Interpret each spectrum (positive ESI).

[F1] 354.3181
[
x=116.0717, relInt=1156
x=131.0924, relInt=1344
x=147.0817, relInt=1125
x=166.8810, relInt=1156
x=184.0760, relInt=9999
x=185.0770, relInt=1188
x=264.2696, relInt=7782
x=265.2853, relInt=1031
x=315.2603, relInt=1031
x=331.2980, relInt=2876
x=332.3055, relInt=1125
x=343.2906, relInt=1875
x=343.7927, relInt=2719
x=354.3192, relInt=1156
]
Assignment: Low-mass fragments fit 116.0717 C5H10NO2+. RT = 10.7 min

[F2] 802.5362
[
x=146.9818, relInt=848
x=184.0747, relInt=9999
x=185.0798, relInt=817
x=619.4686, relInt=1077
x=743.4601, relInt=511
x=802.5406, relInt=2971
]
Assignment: Likely formula C46H76NO8P ([M+H]+, ion C46H77NO8P+). Class: Glycerophospholipids. Confidence 0.72. RT = 10.7 min.
Peak formulas, by exact mass: m/z 802.5406 C46H77NO8P+ precursor; m/z 184.0747 C5H15NO4P+

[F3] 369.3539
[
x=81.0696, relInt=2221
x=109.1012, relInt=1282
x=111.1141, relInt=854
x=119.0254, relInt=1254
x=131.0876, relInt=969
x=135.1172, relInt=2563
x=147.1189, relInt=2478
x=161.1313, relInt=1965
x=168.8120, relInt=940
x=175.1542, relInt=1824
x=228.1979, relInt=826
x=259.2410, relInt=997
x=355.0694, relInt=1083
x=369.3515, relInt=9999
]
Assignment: Ion formula C27H45+; adduct and structure open. A better scan would help confirm this. RT = 10.7 min

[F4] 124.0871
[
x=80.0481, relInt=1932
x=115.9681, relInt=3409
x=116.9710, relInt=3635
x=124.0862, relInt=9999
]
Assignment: Ion formula C6H10N3+; adduct and structure open. A better scan would help confirm this. RT = 10.7 min

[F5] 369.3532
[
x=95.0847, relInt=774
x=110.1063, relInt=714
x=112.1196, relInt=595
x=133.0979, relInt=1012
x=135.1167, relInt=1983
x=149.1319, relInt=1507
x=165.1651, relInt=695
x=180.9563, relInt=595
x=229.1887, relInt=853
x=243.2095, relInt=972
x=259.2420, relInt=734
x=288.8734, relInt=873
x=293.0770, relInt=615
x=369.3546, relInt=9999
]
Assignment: Ion formula probably C27H45+. RT = 10.8 min

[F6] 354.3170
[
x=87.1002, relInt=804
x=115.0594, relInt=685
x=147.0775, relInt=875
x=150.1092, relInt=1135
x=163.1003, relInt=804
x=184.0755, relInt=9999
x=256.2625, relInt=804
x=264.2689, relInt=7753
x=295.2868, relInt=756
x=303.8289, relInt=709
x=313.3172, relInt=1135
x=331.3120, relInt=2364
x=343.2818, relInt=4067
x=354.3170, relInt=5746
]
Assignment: Not annotated. RT = 10.8 min

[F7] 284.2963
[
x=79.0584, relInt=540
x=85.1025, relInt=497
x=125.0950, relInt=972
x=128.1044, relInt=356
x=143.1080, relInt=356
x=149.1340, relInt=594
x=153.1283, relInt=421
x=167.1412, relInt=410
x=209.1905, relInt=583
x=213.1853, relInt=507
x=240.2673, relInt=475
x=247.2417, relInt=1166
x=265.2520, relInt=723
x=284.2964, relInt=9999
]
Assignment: Ion formula probably C18H38NO+. A better scan would help confirm this. RT = 10.9 min

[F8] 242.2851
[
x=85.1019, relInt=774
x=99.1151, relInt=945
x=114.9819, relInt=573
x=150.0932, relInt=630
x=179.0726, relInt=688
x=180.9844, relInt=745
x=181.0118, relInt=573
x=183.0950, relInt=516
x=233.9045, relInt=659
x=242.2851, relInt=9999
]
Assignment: Ion formula C16H36N+; adduct and structure open. RT = 10.9 min

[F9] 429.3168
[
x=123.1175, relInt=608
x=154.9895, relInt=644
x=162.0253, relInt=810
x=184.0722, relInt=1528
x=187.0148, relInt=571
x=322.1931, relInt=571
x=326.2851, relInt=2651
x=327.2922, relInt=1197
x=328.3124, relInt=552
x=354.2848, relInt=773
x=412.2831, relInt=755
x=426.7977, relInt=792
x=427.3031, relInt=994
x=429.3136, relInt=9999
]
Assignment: Neutral losses: C2H5NO2 to 354.2848. Low-mass fragments fit 123.1175 C9H15+. RT = 10.9 min

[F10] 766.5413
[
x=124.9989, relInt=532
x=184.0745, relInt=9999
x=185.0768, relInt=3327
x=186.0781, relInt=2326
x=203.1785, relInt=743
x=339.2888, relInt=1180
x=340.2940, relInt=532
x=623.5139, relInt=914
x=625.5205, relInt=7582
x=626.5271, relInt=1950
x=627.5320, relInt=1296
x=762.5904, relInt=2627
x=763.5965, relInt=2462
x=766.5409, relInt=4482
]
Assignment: Ion formula C43H77NO8P+; adduct and structure open. Class: Glycerophospholipids. A better scan would help confirm this. Confidence 0.93. RT = 10.9 min.
Peak formulas, by exact mass: m/z 626.5271 C37H73NO4P+; m/z 625.5205 C41H69O4+; m/z 339.2888 C21H39O3+; m/z 184.0745 C5H15NO4P+

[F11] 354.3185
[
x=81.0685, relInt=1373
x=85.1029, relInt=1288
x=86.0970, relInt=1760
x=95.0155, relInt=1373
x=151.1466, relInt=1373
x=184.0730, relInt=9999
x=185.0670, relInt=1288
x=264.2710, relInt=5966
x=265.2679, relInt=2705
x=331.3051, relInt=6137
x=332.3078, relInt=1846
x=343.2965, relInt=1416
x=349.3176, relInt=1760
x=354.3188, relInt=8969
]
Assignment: Low-mass fragments fit 86.0970 C5H12N+. RT = 10.9 min

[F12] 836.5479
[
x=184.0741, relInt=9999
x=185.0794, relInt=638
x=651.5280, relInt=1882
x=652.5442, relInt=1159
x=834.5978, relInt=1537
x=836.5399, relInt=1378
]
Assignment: Likely formula C46H78NO10P ([M+H]+, ion C46H79NO10P+). Class: Glycerophospholipids. A better scan would help confirm this. Confidence 0.89. RT = 11.0 min.
Peak formulas, by exact mass: m/z 836.5399 C46H79NO10P+ precursor; m/z 652.5442 C39H75NO4P+; m/z 184.0741 C5H15NO4P+

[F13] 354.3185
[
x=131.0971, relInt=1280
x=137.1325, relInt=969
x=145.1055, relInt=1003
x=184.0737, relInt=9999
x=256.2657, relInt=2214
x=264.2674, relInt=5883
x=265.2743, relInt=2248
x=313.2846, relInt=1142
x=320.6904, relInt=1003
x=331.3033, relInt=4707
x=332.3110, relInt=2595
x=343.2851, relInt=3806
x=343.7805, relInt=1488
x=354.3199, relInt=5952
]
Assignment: Low-mass fragments fit 137.1325 C10H17+. RT = 11.0 min

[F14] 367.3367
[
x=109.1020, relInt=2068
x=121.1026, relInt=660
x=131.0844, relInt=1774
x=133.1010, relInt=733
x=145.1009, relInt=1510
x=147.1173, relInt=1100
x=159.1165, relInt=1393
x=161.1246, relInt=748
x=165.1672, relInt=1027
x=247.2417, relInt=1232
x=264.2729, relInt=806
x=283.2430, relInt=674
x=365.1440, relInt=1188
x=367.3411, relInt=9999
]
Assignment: Low-mass fragments fit 159.1165 C12H15+, 147.1173 C11H15+, 145.1009 C11H13+, 133.1010 C10H13+, 109.1020 C8H13+. RT = 11.0 min

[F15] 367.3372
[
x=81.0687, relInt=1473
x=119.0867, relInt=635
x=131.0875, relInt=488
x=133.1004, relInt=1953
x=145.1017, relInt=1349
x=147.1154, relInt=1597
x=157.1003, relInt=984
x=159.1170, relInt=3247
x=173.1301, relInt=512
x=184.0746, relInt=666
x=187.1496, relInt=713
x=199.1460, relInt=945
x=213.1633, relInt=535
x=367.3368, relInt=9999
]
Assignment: Ion formula C27H43+; adduct and structure open. RT = 11.1 min

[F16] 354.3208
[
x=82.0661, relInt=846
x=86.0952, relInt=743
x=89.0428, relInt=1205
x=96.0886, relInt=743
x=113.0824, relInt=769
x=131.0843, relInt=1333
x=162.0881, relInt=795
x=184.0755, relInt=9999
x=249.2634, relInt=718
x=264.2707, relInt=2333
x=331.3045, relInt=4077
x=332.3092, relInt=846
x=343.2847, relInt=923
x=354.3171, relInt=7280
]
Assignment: Low-mass fragments fit 113.0824 C4H9N4+, 82.0661 C5H8N+. RT = 11.1 min

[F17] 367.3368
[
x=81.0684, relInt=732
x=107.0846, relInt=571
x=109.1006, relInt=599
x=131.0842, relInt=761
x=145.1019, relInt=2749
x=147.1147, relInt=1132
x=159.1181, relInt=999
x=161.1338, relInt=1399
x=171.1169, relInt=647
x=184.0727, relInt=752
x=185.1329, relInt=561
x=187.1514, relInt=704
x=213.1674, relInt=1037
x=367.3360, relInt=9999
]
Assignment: Ion formula C27H43+; adduct and structure open. RT = 11.1 min

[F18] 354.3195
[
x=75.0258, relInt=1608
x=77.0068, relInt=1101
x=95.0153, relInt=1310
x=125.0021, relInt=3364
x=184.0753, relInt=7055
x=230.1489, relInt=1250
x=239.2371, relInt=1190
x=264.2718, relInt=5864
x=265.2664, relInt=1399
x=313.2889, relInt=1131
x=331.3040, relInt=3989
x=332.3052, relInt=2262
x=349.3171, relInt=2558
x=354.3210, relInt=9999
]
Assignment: No confident match or formula. RT = 11.1 min

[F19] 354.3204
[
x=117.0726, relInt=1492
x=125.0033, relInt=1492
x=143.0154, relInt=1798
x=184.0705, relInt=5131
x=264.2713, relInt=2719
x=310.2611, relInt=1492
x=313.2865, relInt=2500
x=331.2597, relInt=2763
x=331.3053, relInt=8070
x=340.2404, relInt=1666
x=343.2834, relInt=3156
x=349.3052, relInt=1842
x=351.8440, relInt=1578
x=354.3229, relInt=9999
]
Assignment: Not annotated. RT = 11.2 min

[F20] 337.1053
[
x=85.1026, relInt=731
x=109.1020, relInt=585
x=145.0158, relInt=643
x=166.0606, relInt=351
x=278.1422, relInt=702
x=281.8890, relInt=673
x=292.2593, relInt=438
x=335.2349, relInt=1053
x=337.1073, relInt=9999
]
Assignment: Ion formula probably C18H18NaO5+. RT = 11.2 min

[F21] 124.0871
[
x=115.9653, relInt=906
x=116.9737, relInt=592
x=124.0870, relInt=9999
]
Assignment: Ion formula probably C6H10N3+. A better scan would help confirm this. RT = 11.3 min

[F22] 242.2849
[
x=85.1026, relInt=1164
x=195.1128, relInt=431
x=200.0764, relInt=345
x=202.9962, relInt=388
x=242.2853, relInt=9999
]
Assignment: Ion formula C16H36N+; adduct and structure open. RT = 11.4 min

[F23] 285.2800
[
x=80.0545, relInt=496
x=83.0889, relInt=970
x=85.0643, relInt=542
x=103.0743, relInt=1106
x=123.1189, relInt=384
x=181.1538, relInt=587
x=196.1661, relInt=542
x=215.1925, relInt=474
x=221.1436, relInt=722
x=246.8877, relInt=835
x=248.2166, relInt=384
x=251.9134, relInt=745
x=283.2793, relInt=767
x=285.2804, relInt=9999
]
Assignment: Ion formula probably C18H37O2+. A better scan would help confirm this. RT = 11.5 min

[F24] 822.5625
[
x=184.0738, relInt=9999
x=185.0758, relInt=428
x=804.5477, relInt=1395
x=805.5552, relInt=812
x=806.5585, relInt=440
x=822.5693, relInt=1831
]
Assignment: Probably PC 38:6;O, C46H80NO9P, as [M+H]+. A better scan would help confirm this. Confidence 0.89. RT = 11.5 min.
Peak formulas, by exact mass: m/z 822.5693 C46H81NO9P+ precursor; m/z 184.0738 C5H15NO4P+

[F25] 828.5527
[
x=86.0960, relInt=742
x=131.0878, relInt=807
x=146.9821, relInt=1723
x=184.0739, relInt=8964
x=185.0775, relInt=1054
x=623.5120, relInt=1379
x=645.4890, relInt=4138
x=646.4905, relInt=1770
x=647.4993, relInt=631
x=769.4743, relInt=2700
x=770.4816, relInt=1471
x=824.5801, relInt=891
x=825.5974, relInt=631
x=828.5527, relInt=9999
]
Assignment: Ion formula probably C46H80NNaO8P+. Class: Glycerophospholipids. Confidence 0.89. RT = 11.6 min.
Peak formulas, by exact mass: m/z 828.5527 C46H80NNaO8P+ precursor; m/z 146.9821 C2H5NaO4P+; m/z 86.0960 C5H12N+

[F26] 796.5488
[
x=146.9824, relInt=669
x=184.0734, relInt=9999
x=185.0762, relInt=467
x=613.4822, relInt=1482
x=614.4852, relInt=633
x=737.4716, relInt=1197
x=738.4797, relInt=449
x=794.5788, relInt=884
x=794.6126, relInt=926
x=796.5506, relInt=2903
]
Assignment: Ion formula probably C42H80NNaO9P+. Confidence 0.64. RT = 11.6 min.
Peak formulas, by exact mass: m/z 796.5506 C42H80NNaO9P+ precursor; m/z 737.4716 C39H71NaO9P+ (C3H9N lost); m/z 146.9824 C2H5NaO4P+

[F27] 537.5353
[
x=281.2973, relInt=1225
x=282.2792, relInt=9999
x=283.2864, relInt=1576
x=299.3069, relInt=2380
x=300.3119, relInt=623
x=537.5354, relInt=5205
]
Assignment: [M+H]+ of C34H68N2O2; a weak lead is N-[2-(hexadecanoylamino)ethyl]hexadecanamide, CCCCCCCCCCCCCCCC(=O)NCCNC(=O)CCCCCCCCCCCCCCC or something close to it. Class: Fatty Acyls. Confidence 0.50. RT = 11.7 min.
Chance of each structure for C34H68N2O2 [M+H]+: N-[2-(hexadecanoylamino)ethyl]hexadecanamide, CCCCCCCCCCCCCCCC(=O)NCCNC(=O)CCCCCCCCCCCCCCC, p=0.39; something else, p=0.61
Peak formulas, by exact mass: m/z 537.5354 C34H69N2O2+ precursor; m/z 299.3069 C18H39N2O+; m/z 282.2792 C18H36NO+; m/z 281.2973 C18H37N2+

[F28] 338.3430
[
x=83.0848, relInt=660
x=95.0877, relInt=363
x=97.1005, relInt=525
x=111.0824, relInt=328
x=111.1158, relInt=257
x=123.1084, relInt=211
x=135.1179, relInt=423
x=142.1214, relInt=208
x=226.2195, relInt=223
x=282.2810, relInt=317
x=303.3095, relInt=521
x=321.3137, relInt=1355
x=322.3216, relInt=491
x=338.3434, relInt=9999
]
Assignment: Ion formula C22H44NO+; adduct and structure open. RT = 11.7 min

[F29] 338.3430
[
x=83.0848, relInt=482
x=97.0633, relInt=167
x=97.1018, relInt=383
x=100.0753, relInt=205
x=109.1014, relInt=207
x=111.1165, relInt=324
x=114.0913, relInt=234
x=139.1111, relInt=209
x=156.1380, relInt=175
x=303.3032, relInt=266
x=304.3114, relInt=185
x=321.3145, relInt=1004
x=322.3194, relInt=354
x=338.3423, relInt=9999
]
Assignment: Tentatively the lipid FA 22:1 amide (C22H43NO, [M+H]+). A better scan would help confirm this. Confidence 0.54. RT = 11.7 min.
Peak formulas, by exact mass: m/z 338.3423 C22H44NO+ precursor; m/z 321.3145 C22H41O+ (NH3 lost); m/z 156.1380 C9H18NO+; m/z 114.0913 C6H12NO+; m/z 111.1165 C8H15+; m/z 109.1014 C8H13+; m/z 100.0753 C5H10NO+; m/z 97.1018 C7H13+; m/z 83.0848 C6H11+

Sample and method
Organism or sample type: Mus musculus
MS platform: Bruker impact HD (Q-TOF)
Preparation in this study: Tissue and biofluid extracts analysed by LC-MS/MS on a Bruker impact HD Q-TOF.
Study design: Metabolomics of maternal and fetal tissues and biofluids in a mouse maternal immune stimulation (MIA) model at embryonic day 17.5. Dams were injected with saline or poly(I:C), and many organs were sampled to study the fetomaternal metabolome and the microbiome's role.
Time: embryonic day 17.5
Material: fetal liver
Treatment: poly(I:C) (maternal immune stimulation)
Title: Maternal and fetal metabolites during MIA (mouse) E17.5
